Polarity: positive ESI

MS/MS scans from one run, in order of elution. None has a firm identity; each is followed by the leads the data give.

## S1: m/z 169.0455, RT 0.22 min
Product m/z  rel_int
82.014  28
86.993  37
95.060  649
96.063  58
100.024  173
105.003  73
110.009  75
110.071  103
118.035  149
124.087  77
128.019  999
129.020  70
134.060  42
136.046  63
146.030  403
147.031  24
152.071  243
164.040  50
Reads as magnesium adduct ion (MgC5H9N2O3+). This scan alone may not settle the call. (p = 0.91)

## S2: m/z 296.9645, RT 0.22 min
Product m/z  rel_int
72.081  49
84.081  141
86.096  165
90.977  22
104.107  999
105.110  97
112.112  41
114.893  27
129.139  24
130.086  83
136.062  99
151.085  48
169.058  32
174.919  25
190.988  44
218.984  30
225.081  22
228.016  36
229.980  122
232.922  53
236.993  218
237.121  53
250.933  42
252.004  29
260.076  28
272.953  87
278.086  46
Likely inorganic or metal-containing ion. This scan alone may not settle the call. (p = 0.78)

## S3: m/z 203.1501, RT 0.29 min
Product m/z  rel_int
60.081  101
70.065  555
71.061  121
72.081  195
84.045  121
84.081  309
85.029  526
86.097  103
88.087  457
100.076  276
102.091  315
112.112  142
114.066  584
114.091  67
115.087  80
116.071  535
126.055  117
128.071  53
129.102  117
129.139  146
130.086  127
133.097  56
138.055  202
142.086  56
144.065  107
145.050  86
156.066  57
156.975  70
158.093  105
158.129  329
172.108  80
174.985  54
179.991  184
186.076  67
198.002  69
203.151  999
C8H19N4O2+; most likely C8H18N4O2 as [M+H]+. No structure assigned. Likely class: Carboxylic acids and derivatives. (p = 0.74).
Assigned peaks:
  60.081: C3H10N+ loss of C5H9N3O2
  70.065: C4H8N+ loss of C4H11N3O2
  71.061: C3H7N2+ loss of C5H12N2O2
  72.081: C4H10N+ loss of C4H9N3O2
  84.045: C4H6NO+ loss of C4H13N3O
  84.081: C5H10N+ loss of C3H9N3O2
  85.029: C4H5O2+ loss of C4H14N4
  86.097: C5H12N+ loss of C3H7N3O2
  88.087: C3H10N3+ loss of C5H9NO2
  100.076: C5H10NO+ loss of C3H9N3O
  102.091: C5H12NO+ loss of C3H7N3O
  112.112: C7H14N+ loss of CH5N3O2
  114.066: C4H8N3O+ loss of C4H11NO
  114.091: C6H12NO+ loss of C2H7N3O
  115.087: C5H11N2O+ loss of C3H8N2O
  116.071: C5H10NO2+ loss of C3H9N3
  128.071: C6H10NO2+ loss of C2H9N3
  129.102: C6H13N2O+ loss of C2H6N2O
  129.139: C7H17N2+ loss of CH2N2O2
  130.086: C6H12NO2+ loss of C2H7N3
  133.097: C5H13N2O2+ loss of C3H6N2
  142.086: C7H12NO2+ loss of CH7N3
  158.093: C6H12N3O2+ loss of C2H7N
  158.129: C7H16N3O+ loss of CH3NO
  172.108: C7H14N3O2+ loss of CH5N
  203.151: C8H19N4O2+ precursor
Ranked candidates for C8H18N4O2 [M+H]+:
  Symmetric dimethylarginine, CN=C(NC)NCCCC(N)C(=O)O 0.11
  other 0.89

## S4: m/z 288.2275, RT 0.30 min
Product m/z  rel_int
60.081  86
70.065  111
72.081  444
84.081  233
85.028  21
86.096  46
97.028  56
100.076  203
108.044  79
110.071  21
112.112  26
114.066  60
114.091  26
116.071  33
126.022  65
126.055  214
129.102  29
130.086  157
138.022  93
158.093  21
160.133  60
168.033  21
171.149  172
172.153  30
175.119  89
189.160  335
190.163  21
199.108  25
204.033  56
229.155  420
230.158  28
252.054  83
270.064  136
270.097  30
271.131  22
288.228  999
Best ion formula, uncertain: C14H30N3O3+. (p = 0.58).
Assigned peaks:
  60.081: C3H10N+
  70.065: C4H8N+
  72.081: C4H10N+
  84.081: C5H10N+
  85.028: C4H5O2+
  86.096: C5H12N+
  97.028: C5H5O2+ loss of C9H25N3O
  100.076: C5H10NO+ loss of C9H20N2O2
  108.044: C6H6NO+ loss of C8H24N2O2
  110.071: C5H8N3+ loss of C9H22O3
  112.112: C7H14N+ loss of C7H16N2O3
  114.066: C4H8N3O+ loss of C10H22O2
  114.091: C6H12NO+ loss of C8H18N2O2
  116.071: C5H10NO2+ loss of C9H20N2O
  126.055: C6H8NO2+ loss of C8H22N2O
  129.102: C6H13N2O+ loss of C8H17NO2
  130.086: C6H12NO2+ loss of C8H18N2O
  158.093: C6H12N3O2+ loss of C8H18O
  160.133: C8H18NO2+ loss of C6H12N2O
  171.149: C9H19N2O+ loss of C5H11NO2
  189.160: C9H21N2O2+ loss of C5H9NO
  229.155: C11H21N2O3+ loss of C3H9N
  288.228: C14H30N3O3+ precursor

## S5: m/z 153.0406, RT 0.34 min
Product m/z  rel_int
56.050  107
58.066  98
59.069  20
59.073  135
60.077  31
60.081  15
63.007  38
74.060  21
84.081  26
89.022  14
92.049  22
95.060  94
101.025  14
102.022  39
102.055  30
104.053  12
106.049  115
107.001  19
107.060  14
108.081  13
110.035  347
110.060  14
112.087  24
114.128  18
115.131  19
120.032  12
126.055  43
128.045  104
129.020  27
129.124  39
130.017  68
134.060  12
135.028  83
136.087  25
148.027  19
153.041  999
C5H5N4O2+; most likely C5H4N4O2 as [M+H]+. No structure assigned.

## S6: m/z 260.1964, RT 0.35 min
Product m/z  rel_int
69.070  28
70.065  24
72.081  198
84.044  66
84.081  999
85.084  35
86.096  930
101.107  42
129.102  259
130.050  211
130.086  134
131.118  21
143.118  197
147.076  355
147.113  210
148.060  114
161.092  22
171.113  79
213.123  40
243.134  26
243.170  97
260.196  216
Likely H-Lys-Leu-OH, CC(C)CC(NC(=O)C(N)CCCCN)C(=O)O or a close isomer (C12H25N3O3, [M+H]+). Likely class: Carboxylic acids and derivatives. (p = 0.73).
Assigned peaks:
  72.081: C4H10N+ loss of C8H16N2O3
  84.044: C4H6NO+ loss of C8H20N2O2
  84.081: C5H10N+ loss of C7H16N2O3
  86.096: C5H12N+ loss of C7H14N2O3
  101.107: C5H13N2+ loss of C7H13NO3
  129.102: C6H13N2O+ loss of C6H13NO2
  130.050: C5H8NO3+ loss of C7H18N2
  130.086: C6H12NO2+ loss of C6H14N2O
  143.118: C7H15N2O+ loss of C5H11NO2
  147.076: C5H11N2O3+ loss of C7H15N
  147.113: C6H15N2O2+ loss of C6H11NO
  171.113: C8H15N2O2+ loss of C4H11NO
  243.170: C12H23N2O3+ loss of NH3
  260.196: C12H26N3O3+ precursor
Ranked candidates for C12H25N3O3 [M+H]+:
  Lysyl-Isoleucine, CCC(C)C(NC(=O)C(N)CCCCN)C(=O)O 0.09
  isoleucyl-lysine, CCC(C)C(N)C(=O)NC(CCCCN)C(=O)O 0.05
  H-Lys-Leu-OH, CC(C)CC(NC(=O)C(N)CCCCN)C(=O)O 0.05
  6-amino-2-(2-aminohexanoylamino)hexanoic acid, CCCCC(N)C(=O)NC(CCCCN)C(=O)O 0.03
  other 0.78

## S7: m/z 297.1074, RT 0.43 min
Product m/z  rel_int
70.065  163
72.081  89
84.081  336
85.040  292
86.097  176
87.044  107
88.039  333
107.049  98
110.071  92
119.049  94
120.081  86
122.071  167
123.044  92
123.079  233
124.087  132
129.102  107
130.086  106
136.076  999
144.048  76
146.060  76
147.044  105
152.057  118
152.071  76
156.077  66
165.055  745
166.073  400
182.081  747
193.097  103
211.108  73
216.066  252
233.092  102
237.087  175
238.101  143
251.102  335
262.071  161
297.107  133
Likely Aspartyltyrosine, NC(CC(=O)O)C(=O)NC(Cc1ccc(O)cc1)C(=O)O or a close isomer (C13H16N2O6, [M+H]+). Likely class: Carboxylic acids and derivatives. (p = 0.76).
Assigned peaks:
  70.065: C4H8N+
  72.081: C4H10N+
  84.081: C5H10N+
  85.040: C3H5N2O+
  86.097: C5H12N+
  87.044: C4H7O2+
  88.039: C3H6NO2+
  107.049: C7H7O+ loss of C6H10N2O5
  119.049: C8H7O+ loss of C5H10N2O5
  120.081: C8H10N+ loss of C5H7NO6
  123.044: C7H7O2+ loss of C6H10N2O4
  129.102: C6H13N2O+ loss of C7H4O5
  130.086: C6H12NO2+ loss of C7H5NO4
  136.076: C8H10NO+ loss of C5H7NO5
  146.060: C9H8NO+ loss of C4H9NO5
  147.044: C9H7O2+ loss of C4H10N2O4
  152.071: C8H10NO2+ loss of C5H7NO4
  165.055: C9H9O3+ loss of C4H8N2O3
  182.081: C9H12NO3+ loss of C4H5NO3
  193.097: C10H13N2O2+ loss of C3H4O4
  211.108: C10H15N2O3+ loss of C3H2O3
  216.066: C12H10NO3+ loss of CH7NO3
  233.092: C12H13N2O3+ loss of CH2O2 + H2O
  237.087: C11H13N2O4+ loss of C2H4O2
  251.102: C12H15N2O4+ loss of CH2O2
  262.071: C13H12NO5+ loss of H2O + NH3
  297.107: C13H17N2O6+ precursor
Ranked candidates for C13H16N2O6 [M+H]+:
  Aspartyltyrosine, NC(CC(=O)O)C(=O)NC(Cc1ccc(O)cc1)C(=O)O 0.76
  NC(CC(=O)NC(Cc1ccc(O)cc1)C(=O)O)C(=O)O 0.03
  other 0.21

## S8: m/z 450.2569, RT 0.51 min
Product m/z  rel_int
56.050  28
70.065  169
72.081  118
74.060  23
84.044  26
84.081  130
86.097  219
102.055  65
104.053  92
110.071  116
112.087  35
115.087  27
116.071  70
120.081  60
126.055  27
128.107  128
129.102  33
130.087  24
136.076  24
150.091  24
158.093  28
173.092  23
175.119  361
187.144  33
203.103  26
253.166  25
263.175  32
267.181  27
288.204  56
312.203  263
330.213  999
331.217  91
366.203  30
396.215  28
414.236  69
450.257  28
C18H36N5O8+; most likely C18H35N5O8 as [M+H]+. No structure assigned. (p = 0.75).
Assigned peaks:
  70.065: C4H8N+
  72.081: C4H10N+
  84.081: C5H10N+
  86.097: C5H12N+
  102.055: C4H8NO2+
  110.071: C5H8N3+
  116.071: C5H10NO2+
  120.081: C8H10N+
  128.107: C7H14NO+
  175.119: C6H15N4O2+
  288.204: C12H26N5O3+ loss of C6H10O5
  330.213: C14H28N5O4+ loss of C4H8O4
  414.236: C18H32N5O6+ loss of 2 H2O
  450.257: C18H36N5O8+ precursor

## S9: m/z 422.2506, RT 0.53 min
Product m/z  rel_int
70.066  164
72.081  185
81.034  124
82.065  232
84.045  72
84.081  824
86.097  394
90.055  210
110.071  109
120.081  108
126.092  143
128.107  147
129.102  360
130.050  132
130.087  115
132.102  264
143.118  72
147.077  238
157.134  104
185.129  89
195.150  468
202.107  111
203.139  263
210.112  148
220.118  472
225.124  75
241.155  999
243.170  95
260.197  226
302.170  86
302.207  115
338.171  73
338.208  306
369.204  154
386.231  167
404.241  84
C18H36N3O8+; most likely C18H35N3O8 as [M+H]+. No structure assigned. Likely class: Carboxylic acids and derivatives. (p = 0.77).
Assigned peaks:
  70.066: C4H8N+
  72.081: C4H10N+
  81.034: C5H5O+
  82.065: C5H8N+
  84.045: C4H6NO+
  84.081: C5H10N+
  86.097: C5H12N+
  90.055: C3H8NO2+
  110.071: C5H8N3+
  120.081: C8H10N+
  126.092: C7H12NO+
  128.107: C7H14NO+
  129.102: C6H13N2O+
  130.050: C5H8NO3+
  130.087: C6H12NO2+
  132.102: C6H14NO2+
  143.118: C7H15N2O+
  147.077: C5H11N2O3+
  157.134: C8H17N2O+
  185.129: C9H17N2O2+
  195.150: C11H19N2O+
  202.107: C9H16NO4+
  203.139: C9H19N2O3+
  210.112: C11H16NO3+
  220.118: C9H18NO5+
  225.124: C11H17N2O3+ loss of C7H19NO5
  241.155: C12H21N2O3+ loss of C6H15NO5
  243.170: C12H23N2O3+ loss of C6H13NO5
  260.197: C12H26N3O3+ loss of C6H10O5
  302.170: C13H24N3O5+ loss of C5H12O3
  302.207: C14H28N3O4+ loss of C4H8O4
  338.171: C16H24N3O5+ loss of C2H12O3
  338.208: C17H28N3O4+ loss of CH8O4
  369.204: C18H29N2O6+ loss of 2 H2O + NH3
  404.241: C18H34N3O7+ loss of H2O

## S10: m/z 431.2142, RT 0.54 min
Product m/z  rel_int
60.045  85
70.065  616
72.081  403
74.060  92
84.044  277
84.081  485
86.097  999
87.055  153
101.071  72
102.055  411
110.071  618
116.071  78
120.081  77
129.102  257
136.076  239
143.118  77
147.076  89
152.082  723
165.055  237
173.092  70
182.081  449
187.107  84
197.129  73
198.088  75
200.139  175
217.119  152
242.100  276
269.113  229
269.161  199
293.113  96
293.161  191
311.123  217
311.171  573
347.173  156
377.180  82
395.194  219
C18H31N4O8+; most likely C18H30N4O8 as [M+H]+. No structure assigned. (p = 0.71).
Assigned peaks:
  60.045: C2H6NO+
  70.065: C4H8N+
  72.081: C4H10N+
  74.060: C3H8NO+
  84.044: C4H6NO+
  84.081: C5H10N+
  86.097: C5H12N+
  87.055: C3H7N2O+
  101.071: C4H9N2O+
  102.055: C4H8NO2+
  110.071: C5H8N3+
  116.071: C5H10NO2+
  120.081: C8H10N+
  129.102: C6H13N2O+
  136.076: C8H10NO+
  143.118: C7H15N2O+
  147.076: C5H11N2O3+
  152.082: C7H10N3O+
  165.055: C9H9O3+
  173.092: C7H13N2O3+
  182.081: C9H12NO3+
  187.107: C8H15N2O3+
  197.129: C10H17N2O2+
  198.088: C8H12N3O3+
  200.139: C9H18N3O2+
  217.119: C9H17N2O4+
  269.113: C12H17N2O5+ loss of C6H14N2O3
  269.161: C12H21N4O3+ loss of C6H10O5
  311.123: C14H19N2O6+ loss of C4H12N2O2
  347.173: C17H23N4O4+ loss of CH8O4
  395.194: C18H27N4O6+ loss of 2 H2O
Ranked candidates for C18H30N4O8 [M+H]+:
  CC(C)CC(NC(=O)C(Cc1c[nH]cn1)NCC1(O)OC(CO)C(O)C1O)C(=O)O (in silico) 0.06
  CC(C)CC(NC(=O)C(Cc1cnc[nH]1)NC1OC(CO)C(O)C(O)C1O)C(=O)O 0.05
  CCC(C)C(NC(=O)C(Cc1c[nH]cn1)NCC1(O)OC(CO)C(O)C1O)C(=O)O (in silico) 0.03
  other 0.86

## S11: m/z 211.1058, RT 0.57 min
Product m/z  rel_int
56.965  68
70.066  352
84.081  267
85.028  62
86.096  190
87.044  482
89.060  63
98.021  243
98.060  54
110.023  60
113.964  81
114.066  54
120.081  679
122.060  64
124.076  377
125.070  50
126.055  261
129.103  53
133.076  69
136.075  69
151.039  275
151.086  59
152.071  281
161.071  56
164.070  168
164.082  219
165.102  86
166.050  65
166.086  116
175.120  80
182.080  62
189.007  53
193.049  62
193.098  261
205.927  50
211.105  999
Best ion formula, uncertain: C8H16N2NaO3+. This spectrum alone may not be enough to confirm it. (p = 0.77).
Assigned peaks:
  70.066: C4H8N+ loss of C4H8NNaO3
  84.081: C5H10N+ loss of C3H6NNaO3
  85.028: C4H5O2+ loss of C4H11N2NaO
  86.096: C5H12N+ loss of C3H4NNaO3
  87.044: C4H7O2+ loss of C4H9N2NaO
  89.060: C4H9O2+ loss of C4H7N2NaO
  98.021: C2H5NNaO2+ loss of C6H11NO
  98.060: C5H8NO+ loss of C3H8NNaO2
  110.023: C5H4NO2+ loss of C3H12NNaO
  120.081: C8H10N+ loss of H6NNaO3
  122.060: C7H8NO+ loss of CH8NNaO2
  124.076: C7H10NO+ loss of CH6NNaO2
  126.055: C6H8NO2+ loss of C2H8NNaO
  129.103: C6H13N2O+ loss of C2H3NaO2
  133.076: C8H9N2+ loss of H7NaO3
  136.075: C8H10NO+ loss of H6NNaO2
  151.086: C8H11N2O+ loss of H5NaO2
  152.071: C8H10NO2+ loss of H6NNaO
  211.105: C8H16N2NaO3+ precursor

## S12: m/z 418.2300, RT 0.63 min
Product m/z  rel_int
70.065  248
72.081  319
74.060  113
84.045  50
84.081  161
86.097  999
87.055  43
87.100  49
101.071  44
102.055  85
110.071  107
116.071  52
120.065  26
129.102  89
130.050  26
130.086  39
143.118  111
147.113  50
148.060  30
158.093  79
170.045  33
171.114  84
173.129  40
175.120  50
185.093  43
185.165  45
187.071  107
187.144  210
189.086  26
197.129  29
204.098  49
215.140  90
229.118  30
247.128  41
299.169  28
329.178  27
C17H32N5O7+; most likely C17H31N5O7 as [M+H]+. No structure assigned. Likely class: Polypeptides. This scan alone may not settle the call. (p = 0.90).
Assigned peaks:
  70.065: C4H8N+
  72.081: C4H10N+
  74.060: C3H8NO+
  84.045: C4H6NO+
  84.081: C5H10N+
  86.097: C5H12N+
  87.055: C3H7N2O+
  101.071: C4H9N2O+
  102.055: C4H8NO2+
  110.071: C5H8N3+
  116.071: C5H10NO2+
  129.102: C6H13N2O+
  143.118: C7H15N2O+
  147.113: C6H15N2O2+
  158.093: C6H12N3O2+
  171.114: C8H15N2O2+
  185.093: C8H13N2O3+
  185.165: C10H21N2O+
  187.071: C7H11N2O4+
  187.144: C9H19N2O2+
  204.098: C7H14N3O4+
  215.140: C10H19N2O3+
  247.128: C10H19N2O5+ loss of C7H13N3O2
Ranked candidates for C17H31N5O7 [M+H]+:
  CC(C)CC(NC(=O)C(N)C(C)O)C(=O)NC(CC(N)=O)C(=O)NC(C)C(=O)O (in silico) 0.08
  CCC(C)C(NC(=O)C(N)C(C)O)C(=O)NC(CC(N)=O)C(=O)NC(C)C(=O)O (in silico) 0.03
  other 0.89

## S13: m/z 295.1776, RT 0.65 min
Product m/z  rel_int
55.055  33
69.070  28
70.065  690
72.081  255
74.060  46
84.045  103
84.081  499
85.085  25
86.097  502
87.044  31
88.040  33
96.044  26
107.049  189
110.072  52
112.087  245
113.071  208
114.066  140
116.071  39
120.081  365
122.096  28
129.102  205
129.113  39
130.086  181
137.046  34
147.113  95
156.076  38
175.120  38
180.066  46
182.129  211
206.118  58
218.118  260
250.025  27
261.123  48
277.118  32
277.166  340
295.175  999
Best ion formula, uncertain: C14H23N4O3+. (p = 0.53).
Assigned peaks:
  55.055: C4H7+
  69.070: C5H9+
  70.065: C4H8N+
  72.081: C4H10N+
  74.060: C3H8NO+
  84.045: C4H6NO+
  84.081: C5H10N+
  86.097: C5H12N+
  87.044: C4H7O2+
  88.040: C3H6NO2+
  107.049: C7H7O+ loss of C7H16N4O2
  110.072: C5H8N3+ loss of C9H15NO3
  112.087: C5H10N3+ loss of C9H13NO3
  113.071: C5H9N2O+ loss of C9H14N2O2
  114.066: C4H8N3O+ loss of C10H15NO2
  120.081: C8H10N+ loss of C6H13N3O3
  122.096: C8H12N+ loss of C6H11N3O3
  129.102: C6H13N2O+ loss of C8H10N2O2
  129.113: C5H13N4+ loss of C9H10O3
  130.086: C6H12NO2+ loss of C8H11N3O
  137.046: C5H5N4O+ loss of C9H18O2
  147.113: C6H15N2O2+ loss of C8H8N2O
  156.076: C6H10N3O2+ loss of C8H13NO
  175.120: C6H15N4O2+ loss of C8H8O
  180.066: C9H10NO3+ loss of C5H13N3
  182.129: C9H16N3O+ loss of C5H7NO2
  206.118: C12H16NO2+ loss of C2H7N3O
  218.118: C13H16NO2+ loss of CH7N3O
  277.166: C14H21N4O2+ loss of H2O
  295.175: C14H23N4O3+ precursor

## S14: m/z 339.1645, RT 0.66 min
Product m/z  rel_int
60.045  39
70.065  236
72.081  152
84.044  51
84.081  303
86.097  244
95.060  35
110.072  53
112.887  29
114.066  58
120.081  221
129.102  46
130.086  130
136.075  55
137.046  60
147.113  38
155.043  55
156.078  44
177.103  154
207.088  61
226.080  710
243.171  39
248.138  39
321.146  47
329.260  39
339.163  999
Best ion formula, uncertain: C13H24N4NaO5+. (p = 0.53).
Assigned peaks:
  60.045: C2H6NO+
  70.065: C4H8N+
  72.081: C4H10N+
  84.044: C4H6NO+
  84.081: C5H10N+
  86.097: C5H12N+
  95.060: C5H7N2+
  110.072: C5H8N3+
  114.066: C4H8N3O+
  120.081: C8H10N+
  129.102: C6H13N2O+
  130.086: C6H12NO2+
  136.075: C8H10NO+
  137.046: C5H5N4O+
  147.113: C6H15N2O2+ loss of C7H9N2NaO3
  155.043: C4H8N2NaO3+ loss of C9H16N2O2
  177.103: C10H13N2O+ loss of C3H11N2NaO4
  226.080: C7H13N3NaO4+ loss of C6H11NO
  243.171: C12H23N2O3+ loss of CHN2NaO2
  248.138: C11H19N3NaO2+ loss of C2H5NO3
  339.163: C13H24N4NaO5+ precursor

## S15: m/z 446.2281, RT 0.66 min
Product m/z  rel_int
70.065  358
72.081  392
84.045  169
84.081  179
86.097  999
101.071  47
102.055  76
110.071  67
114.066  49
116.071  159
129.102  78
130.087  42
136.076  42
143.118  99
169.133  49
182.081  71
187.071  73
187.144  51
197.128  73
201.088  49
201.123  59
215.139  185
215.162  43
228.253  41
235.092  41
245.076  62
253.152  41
Fragments with one fitting formula: 129.102 C6H13N2O+, 116.071 C5H10NO2+, 110.071 C5H8N3+, 102.055 C4H8NO2+, 86.097 C5H12N+, 84.081 C5H10N+, 84.045 C4H6NO+, 72.081 C4H10N+, 70.065 C4H8N+. Possible markers: 86.097 (leucine or isoleucine immonium), 84.081 (lysine or pipecolate immonium), 84.045 (glutamate or glutamine fragment). Ranked ion formulas (unconfirmed): C23H32N3O6+, score 0.31. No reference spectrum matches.
